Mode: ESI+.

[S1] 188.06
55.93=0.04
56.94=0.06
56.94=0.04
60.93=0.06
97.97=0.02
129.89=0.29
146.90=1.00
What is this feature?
Reads as inorganic or metal-containing ion. A better scan would help confirm this. (p = 0.78). Retention time: 10.7 min.

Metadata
Instrument: ABI Sciex 5600 TripleTOF
Preparation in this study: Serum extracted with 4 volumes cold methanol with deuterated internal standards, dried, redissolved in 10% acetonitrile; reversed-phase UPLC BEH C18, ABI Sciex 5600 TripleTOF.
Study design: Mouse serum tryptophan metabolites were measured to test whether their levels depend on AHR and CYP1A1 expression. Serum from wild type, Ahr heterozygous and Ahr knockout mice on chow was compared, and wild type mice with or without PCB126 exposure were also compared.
Run type: standard
This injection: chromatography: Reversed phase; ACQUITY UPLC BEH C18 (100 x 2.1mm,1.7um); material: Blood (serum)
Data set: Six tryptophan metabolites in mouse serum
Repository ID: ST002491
